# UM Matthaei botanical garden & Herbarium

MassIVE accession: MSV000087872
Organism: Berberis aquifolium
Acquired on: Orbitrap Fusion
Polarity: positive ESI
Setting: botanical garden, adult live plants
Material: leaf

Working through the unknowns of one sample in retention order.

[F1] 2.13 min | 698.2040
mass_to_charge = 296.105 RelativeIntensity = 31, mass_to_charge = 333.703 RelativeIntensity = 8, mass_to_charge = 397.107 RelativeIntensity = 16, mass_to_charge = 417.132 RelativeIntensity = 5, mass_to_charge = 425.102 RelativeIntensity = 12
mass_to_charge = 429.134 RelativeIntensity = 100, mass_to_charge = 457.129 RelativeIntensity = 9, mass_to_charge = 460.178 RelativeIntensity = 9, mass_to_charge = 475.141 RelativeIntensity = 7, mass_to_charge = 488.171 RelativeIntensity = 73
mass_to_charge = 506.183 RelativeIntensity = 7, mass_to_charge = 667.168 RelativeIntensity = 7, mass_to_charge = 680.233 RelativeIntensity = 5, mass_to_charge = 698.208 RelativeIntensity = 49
Formula candidates: C41H32NO10+, score 0.22; C32H37NNaO15+, score 0.12. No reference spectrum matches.

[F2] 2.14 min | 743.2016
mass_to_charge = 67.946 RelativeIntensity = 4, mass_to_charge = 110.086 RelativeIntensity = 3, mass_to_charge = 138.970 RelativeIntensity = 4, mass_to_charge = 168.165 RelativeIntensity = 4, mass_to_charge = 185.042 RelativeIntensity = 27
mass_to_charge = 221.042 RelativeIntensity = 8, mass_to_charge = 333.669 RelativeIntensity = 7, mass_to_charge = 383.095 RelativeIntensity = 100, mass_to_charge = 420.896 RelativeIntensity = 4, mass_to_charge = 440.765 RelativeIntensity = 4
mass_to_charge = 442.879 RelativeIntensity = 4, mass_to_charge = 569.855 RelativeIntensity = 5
Composition C30H40NaO20+; not identified further. This scan alone may not settle the call.
Peak assignments: 185.042: C6H10NaO5+ | 221.042: C9H10NaO5+ | 383.095: C15H20NaO10+

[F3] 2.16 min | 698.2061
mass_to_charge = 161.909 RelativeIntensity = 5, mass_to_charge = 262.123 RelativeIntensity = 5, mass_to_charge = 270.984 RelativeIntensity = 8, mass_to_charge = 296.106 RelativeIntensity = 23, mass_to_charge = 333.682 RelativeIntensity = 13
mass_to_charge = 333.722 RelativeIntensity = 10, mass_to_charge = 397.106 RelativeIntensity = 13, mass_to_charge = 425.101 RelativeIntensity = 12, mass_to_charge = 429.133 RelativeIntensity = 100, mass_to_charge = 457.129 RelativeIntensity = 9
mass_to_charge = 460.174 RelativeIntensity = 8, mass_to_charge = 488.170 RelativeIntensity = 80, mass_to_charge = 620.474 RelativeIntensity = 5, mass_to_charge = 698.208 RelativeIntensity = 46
Formula candidates: C27H41NO18P+, score 0.30; C34H36NO15+, score 0.12. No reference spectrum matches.

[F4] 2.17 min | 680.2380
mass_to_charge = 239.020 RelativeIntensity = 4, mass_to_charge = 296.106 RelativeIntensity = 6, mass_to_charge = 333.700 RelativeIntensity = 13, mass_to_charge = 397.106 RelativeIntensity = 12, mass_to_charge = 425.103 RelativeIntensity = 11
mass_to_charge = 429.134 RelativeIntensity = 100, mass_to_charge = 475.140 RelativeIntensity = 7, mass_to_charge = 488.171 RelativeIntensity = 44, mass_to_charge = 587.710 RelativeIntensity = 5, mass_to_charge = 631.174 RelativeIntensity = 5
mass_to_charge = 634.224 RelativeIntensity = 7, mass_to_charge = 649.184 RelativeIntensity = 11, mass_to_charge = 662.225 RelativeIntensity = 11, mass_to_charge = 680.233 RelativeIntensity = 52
Formula candidates: C41H34N3O7+, score 0.12. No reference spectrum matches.

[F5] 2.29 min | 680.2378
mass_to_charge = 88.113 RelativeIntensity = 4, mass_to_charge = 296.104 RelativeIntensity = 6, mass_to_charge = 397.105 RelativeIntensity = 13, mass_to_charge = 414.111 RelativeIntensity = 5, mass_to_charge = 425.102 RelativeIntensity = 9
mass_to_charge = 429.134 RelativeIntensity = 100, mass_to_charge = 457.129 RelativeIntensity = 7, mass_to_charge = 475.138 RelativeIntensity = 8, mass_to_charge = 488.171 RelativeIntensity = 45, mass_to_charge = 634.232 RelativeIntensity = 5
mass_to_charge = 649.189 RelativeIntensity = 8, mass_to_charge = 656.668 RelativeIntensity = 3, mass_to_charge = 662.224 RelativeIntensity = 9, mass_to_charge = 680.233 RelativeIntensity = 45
Formula candidates: C41H34N3O7+, score 0.16. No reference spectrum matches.

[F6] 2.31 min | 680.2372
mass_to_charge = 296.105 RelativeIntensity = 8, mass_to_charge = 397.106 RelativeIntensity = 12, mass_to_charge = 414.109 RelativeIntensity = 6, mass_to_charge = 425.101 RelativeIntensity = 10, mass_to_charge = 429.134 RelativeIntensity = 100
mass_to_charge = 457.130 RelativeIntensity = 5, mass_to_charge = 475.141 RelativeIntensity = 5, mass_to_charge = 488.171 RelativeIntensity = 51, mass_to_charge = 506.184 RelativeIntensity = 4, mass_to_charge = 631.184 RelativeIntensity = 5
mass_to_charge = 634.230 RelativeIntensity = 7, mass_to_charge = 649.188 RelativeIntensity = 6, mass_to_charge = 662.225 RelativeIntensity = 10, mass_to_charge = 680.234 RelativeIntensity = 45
Formula candidates: C35H38NO13+, score 0.18. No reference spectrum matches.

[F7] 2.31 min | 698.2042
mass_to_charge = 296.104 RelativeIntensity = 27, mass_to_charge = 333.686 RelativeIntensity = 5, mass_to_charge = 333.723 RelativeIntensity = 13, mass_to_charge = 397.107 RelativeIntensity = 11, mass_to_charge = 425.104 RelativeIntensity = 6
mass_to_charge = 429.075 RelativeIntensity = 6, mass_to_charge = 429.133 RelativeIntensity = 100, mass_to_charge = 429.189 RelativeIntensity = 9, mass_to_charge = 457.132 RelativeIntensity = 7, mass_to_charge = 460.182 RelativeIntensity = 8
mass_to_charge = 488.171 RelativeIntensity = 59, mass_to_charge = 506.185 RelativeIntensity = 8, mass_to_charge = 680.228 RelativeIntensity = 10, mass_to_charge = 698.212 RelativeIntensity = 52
Formula candidates: C32H37NNaO15+, score 0.10. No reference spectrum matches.

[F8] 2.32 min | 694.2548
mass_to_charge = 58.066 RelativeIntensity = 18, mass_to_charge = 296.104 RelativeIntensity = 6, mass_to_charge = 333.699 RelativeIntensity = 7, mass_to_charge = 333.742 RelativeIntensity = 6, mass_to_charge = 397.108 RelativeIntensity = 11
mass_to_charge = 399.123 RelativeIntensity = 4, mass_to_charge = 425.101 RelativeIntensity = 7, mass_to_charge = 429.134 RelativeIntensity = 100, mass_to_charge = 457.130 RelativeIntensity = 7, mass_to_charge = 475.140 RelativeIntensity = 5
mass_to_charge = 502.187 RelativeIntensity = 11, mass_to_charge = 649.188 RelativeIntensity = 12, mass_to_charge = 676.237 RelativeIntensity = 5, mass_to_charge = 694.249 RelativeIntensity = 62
Fragments with one fitting formula: 58.066 C3H8N+. Formula candidates: C42H36N3O7+, score 0.11. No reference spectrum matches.

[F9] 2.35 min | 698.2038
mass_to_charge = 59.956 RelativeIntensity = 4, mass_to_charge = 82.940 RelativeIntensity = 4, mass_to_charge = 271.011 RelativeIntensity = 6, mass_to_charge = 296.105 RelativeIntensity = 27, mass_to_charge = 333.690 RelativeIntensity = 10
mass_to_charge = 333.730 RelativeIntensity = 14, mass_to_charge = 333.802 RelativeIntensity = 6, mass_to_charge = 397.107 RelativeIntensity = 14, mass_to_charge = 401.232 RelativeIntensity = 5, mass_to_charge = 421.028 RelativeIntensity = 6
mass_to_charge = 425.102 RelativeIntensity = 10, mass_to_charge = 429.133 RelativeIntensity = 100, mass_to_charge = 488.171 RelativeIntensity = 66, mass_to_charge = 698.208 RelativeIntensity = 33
Formula candidates: C32H37NNaO15+, score 0.18. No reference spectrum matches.

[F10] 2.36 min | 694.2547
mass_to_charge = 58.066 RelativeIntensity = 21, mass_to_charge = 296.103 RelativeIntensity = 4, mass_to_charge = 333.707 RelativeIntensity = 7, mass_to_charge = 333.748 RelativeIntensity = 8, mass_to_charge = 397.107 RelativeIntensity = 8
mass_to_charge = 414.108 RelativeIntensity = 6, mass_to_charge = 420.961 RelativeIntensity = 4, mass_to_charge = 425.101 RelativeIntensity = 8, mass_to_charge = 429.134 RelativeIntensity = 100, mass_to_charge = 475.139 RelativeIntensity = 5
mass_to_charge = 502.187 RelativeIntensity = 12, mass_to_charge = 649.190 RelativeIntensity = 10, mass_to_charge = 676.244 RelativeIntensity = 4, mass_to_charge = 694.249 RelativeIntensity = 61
Formula candidates: C42H36N3O7+, score 0.55. The first would be C42H35N3O7 as [M+H]+. If C42H36N3O7+: fragments: 676.244 C42H34N3O6+, 502.187 C29H28NO7+, 429.134 C26H21O6+, 414.108 C23H16N3O5+, 397.107 C25H17O5+, 58.066 C3H8N+. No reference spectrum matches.

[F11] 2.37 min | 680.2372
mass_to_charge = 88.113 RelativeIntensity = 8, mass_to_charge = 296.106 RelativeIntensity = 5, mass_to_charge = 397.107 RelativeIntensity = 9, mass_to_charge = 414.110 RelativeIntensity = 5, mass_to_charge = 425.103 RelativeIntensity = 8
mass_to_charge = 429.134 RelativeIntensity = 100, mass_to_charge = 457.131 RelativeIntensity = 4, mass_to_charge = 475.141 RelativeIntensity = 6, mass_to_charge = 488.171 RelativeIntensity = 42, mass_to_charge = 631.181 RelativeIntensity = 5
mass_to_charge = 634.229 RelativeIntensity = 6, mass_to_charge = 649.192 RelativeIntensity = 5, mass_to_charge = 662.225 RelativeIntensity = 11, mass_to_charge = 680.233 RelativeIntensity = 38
Formula candidates: C32H39FNO14+, score 0.64; C35H38NO13+, score 0.28. The first would be C32H38FNO14 as [M+H]+. If C32H39FNO14+: peaks explained: 662.225 C32H37FNO13+, 649.192 C31H34FO14+, 634.229 C31H37FNO12+, 631.181 C31H32FO13+, 488.171 C25H27FNO8+, 475.141 C24H24FO9+, 457.131 C24H22FO8+, 429.134 C23H22FO7+, 425.103 C23H18FO7+, 397.107 C22H18FO6+, 88.113 C5H14N+. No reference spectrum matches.

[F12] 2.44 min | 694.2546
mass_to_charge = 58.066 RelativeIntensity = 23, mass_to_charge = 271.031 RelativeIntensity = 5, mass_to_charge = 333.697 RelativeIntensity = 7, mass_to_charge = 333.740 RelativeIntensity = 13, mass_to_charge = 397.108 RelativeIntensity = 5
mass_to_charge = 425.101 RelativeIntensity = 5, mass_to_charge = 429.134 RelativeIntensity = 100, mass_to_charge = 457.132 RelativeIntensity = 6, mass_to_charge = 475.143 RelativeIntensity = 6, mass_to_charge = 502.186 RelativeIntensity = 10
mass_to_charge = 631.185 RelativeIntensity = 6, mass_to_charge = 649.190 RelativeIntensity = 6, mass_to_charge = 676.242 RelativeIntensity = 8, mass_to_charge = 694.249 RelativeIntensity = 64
Fragments with one fitting formula: 58.066 C3H8N+. Formula candidates: C42H36N3O7+, score 0.21. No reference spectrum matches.

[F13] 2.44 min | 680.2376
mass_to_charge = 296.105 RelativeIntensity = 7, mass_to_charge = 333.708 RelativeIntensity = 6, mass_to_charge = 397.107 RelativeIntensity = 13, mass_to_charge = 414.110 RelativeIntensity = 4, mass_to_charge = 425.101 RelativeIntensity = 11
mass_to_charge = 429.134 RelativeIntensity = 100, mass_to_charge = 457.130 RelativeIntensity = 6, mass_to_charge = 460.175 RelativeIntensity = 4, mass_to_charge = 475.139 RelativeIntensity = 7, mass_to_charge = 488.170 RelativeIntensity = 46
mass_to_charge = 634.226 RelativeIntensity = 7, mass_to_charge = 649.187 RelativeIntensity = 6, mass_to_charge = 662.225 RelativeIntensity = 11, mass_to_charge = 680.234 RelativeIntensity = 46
No confident formula. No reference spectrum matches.

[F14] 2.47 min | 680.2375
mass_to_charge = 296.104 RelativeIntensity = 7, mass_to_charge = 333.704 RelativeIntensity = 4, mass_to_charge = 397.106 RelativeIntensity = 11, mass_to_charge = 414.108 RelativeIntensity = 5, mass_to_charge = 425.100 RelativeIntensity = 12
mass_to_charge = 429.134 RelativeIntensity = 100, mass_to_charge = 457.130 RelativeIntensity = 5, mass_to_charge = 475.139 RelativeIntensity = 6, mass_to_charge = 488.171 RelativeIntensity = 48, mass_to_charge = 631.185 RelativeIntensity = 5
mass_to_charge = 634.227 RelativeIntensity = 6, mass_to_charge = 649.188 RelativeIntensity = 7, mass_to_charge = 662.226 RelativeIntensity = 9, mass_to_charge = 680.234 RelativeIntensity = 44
Formula candidates: C41H34N3O7+, score 0.08. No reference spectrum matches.

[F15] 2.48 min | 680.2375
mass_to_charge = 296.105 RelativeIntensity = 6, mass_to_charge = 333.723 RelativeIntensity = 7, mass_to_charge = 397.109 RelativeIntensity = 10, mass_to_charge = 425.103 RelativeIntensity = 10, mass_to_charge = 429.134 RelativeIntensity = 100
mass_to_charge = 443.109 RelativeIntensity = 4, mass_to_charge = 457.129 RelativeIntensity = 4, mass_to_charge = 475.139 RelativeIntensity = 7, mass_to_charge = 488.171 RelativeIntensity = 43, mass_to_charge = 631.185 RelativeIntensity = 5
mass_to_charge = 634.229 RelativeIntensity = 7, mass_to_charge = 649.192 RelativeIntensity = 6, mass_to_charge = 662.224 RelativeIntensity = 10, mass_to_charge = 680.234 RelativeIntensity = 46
Formula candidates: C32H39FNO14+, score 0.64. The first would be C32H38FNO14 as [M+H]+. If C32H39FNO14+: assigned ions: 662.224 C32H37FNO13+, 649.192 C31H34FO14+, 634.229 C31H37FNO12+, 631.185 C31H32FO13+, 488.171 C25H27FNO8+, 475.139 C24H24FO9+, 457.129 C24H22FO8+, 429.134 C23H22FO7+, 425.103 C23H18FO7+, 397.109 C22H18FO6+. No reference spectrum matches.

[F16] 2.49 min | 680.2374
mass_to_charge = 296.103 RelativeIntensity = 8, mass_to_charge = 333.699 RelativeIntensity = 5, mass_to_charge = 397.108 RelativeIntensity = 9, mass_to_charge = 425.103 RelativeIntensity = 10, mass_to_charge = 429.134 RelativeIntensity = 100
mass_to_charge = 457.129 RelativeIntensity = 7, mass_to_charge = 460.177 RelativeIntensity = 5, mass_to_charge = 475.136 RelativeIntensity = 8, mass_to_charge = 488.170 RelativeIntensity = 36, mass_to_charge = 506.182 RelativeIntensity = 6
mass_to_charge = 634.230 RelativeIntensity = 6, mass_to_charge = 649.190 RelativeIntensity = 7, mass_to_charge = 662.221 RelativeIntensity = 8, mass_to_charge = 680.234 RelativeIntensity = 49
Formula candidates: C35H39ClN3O9+, score 0.08. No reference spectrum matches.

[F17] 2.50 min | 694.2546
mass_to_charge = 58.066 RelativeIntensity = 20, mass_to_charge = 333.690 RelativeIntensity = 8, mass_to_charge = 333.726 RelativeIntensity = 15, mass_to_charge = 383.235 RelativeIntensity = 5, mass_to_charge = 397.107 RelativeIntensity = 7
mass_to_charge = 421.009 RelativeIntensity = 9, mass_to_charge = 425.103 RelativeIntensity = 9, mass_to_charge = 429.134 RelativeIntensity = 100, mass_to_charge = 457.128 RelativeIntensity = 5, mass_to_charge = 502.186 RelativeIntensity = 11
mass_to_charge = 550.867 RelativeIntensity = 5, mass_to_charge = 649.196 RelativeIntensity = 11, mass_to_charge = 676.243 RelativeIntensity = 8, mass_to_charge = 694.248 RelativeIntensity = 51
Mass differences fit C2H7N to 649.196. Fragments with one fitting formula: 58.066 C3H8N+. Formula candidates: C42H36N3O7+, score 0.20. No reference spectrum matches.

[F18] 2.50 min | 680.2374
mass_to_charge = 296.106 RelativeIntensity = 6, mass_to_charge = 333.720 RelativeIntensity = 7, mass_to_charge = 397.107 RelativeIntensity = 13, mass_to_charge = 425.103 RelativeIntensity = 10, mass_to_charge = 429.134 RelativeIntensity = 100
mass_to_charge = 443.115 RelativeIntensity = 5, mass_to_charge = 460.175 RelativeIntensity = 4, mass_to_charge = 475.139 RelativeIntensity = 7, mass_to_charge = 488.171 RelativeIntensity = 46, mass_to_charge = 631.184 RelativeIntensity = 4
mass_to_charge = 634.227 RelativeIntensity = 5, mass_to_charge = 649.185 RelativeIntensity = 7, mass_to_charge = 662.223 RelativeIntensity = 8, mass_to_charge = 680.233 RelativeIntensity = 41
No confident formula. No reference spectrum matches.

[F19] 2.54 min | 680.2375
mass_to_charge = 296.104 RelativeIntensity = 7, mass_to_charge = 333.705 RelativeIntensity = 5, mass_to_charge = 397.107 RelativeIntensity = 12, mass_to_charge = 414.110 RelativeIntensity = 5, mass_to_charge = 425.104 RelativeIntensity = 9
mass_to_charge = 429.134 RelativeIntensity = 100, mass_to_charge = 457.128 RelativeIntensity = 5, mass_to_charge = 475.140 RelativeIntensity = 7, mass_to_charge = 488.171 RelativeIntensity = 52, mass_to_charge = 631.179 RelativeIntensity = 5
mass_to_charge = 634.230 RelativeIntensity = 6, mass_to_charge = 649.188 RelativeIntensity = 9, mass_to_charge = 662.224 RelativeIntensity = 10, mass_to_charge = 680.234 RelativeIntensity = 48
Formula candidates: C41H34N3O7+, score 0.30. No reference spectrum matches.

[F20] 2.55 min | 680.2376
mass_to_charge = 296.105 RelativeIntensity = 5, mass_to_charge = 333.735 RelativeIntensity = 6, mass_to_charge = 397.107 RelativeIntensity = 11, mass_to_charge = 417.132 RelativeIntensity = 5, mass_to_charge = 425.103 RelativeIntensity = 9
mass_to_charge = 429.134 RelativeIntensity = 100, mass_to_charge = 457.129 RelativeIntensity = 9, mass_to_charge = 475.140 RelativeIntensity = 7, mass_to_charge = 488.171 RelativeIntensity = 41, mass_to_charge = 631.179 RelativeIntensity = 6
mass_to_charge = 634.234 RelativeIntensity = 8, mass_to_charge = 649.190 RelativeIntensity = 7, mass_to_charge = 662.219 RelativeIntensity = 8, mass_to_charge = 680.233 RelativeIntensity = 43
Formula candidates: C41H34N3O7+, score 0.13. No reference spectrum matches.

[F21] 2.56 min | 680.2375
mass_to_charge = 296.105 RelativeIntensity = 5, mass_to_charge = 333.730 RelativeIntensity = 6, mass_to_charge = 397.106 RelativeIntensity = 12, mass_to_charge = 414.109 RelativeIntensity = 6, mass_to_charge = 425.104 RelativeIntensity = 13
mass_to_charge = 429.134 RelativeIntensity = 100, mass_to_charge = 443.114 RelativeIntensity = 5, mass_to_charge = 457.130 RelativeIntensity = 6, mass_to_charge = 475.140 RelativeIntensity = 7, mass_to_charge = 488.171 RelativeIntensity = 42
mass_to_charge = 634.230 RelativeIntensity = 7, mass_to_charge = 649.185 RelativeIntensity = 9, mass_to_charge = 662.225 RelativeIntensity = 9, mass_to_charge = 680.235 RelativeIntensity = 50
Formula candidates: C32H40ClFN3O10+, score 0.49. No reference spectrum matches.

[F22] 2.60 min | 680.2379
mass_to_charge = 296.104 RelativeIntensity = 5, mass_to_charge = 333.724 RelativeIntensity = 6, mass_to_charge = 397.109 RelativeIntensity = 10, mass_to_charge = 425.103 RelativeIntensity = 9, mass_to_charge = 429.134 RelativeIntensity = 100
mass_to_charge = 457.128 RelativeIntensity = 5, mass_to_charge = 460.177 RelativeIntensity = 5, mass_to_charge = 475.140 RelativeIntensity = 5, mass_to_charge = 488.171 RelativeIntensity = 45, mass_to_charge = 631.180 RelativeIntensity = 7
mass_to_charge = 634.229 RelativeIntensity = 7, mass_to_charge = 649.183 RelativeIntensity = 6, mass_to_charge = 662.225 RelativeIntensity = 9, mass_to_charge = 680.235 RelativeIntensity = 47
Formula candidates: C32H39FNO14+, score 0.64. The first would be C32H38FNO14 as [M+H]+. If C32H39FNO14+: fragment formulas: 662.225 C32H37FNO13+, 634.229 C31H37FNO12+, 631.180 C31H32FO13+, 488.171 C25H27FNO8+, 475.140 C24H24FO9+, 460.177 C24H27FNO7+, 457.128 C24H22FO8+, 429.134 C23H22FO7+, 425.103 C23H18FO7+, 397.109 C22H18FO6+. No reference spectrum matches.

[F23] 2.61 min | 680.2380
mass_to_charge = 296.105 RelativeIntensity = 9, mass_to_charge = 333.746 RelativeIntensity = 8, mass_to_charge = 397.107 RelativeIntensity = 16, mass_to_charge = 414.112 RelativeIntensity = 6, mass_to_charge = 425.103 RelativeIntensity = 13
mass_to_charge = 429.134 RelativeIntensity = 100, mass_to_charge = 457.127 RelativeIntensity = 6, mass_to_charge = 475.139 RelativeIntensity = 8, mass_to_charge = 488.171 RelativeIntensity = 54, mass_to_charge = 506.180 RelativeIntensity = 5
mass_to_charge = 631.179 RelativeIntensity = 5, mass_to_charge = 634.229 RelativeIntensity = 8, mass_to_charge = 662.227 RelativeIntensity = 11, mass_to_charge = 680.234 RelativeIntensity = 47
Mass differences fit H2O to 662.227. Formula candidates: C32H40ClFN3O10+, score 0.40; C41H34N3O7+, score 0.18. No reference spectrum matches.

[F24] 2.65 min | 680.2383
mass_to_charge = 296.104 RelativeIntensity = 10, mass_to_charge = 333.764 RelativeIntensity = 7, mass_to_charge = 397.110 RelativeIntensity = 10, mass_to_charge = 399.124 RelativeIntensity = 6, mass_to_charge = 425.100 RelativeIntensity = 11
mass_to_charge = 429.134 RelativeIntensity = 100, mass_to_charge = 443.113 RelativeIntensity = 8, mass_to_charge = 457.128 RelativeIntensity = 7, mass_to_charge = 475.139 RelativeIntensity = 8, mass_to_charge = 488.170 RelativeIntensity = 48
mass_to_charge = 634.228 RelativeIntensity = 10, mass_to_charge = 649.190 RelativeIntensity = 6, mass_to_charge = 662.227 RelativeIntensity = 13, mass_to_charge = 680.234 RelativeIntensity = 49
Mass differences fit H2O to 662.227. Formula candidates: C41H34N3O7+, score 0.22. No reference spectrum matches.

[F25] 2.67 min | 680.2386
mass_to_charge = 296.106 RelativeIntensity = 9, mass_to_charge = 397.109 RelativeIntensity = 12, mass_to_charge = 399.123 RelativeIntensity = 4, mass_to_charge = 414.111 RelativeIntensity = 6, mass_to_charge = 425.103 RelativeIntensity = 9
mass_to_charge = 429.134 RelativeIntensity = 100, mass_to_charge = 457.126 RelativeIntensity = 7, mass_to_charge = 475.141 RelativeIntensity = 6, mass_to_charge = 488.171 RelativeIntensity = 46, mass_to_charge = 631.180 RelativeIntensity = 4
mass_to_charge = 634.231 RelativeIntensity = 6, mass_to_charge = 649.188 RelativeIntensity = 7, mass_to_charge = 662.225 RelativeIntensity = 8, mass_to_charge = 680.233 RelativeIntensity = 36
Formula candidates: C41H34N3O7+, score 0.21. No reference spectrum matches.

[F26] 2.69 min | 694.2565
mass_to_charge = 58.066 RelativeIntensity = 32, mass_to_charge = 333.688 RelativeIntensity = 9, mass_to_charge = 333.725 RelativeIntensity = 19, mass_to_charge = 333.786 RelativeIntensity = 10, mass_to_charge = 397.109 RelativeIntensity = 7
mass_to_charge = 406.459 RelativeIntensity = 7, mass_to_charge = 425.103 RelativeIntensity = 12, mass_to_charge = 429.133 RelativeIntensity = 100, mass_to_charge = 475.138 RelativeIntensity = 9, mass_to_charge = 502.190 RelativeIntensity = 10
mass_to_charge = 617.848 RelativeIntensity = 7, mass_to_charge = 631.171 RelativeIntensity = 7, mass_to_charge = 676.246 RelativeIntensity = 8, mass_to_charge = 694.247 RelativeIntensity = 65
Fragments with one fitting formula: 58.066 C3H8N+. Formula candidates: C40H41NO8P+, score 0.35. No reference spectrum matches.

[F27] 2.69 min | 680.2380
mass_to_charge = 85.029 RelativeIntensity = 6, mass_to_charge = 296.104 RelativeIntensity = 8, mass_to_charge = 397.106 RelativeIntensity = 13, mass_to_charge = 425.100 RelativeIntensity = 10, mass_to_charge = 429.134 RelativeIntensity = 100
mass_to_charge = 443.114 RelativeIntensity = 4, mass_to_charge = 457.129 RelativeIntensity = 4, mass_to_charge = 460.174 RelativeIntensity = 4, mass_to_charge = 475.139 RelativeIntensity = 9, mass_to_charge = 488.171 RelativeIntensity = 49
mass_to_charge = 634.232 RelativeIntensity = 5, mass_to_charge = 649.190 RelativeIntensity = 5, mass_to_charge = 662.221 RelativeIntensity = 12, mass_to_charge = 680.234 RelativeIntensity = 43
Fragments with one fitting formula: 85.029 C4H5O2+. Formula candidates: C41H34N3O7+, score 0.27. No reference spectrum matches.

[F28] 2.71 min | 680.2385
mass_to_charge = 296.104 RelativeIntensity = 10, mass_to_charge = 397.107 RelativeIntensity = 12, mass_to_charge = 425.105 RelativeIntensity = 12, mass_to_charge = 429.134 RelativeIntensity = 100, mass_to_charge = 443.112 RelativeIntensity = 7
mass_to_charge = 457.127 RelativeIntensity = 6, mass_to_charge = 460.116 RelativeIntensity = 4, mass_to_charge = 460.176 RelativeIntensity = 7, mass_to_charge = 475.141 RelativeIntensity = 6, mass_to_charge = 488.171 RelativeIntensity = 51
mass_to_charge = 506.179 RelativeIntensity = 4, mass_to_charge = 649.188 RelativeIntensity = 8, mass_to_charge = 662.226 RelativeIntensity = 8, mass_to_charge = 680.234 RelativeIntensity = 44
Formula candidates: C41H34N3O7+, score 0.20. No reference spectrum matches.

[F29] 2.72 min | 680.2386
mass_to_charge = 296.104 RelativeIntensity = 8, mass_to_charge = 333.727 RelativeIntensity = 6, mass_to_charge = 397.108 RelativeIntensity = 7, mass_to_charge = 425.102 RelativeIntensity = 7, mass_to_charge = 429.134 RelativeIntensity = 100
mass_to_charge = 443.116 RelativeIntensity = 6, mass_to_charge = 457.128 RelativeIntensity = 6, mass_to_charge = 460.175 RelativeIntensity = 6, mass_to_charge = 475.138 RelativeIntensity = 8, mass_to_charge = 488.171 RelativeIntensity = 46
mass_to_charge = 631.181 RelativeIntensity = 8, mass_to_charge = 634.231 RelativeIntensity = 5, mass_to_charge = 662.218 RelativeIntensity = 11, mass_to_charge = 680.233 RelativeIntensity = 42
Formula candidates: C41H34N3O7+, score 0.11. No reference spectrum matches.
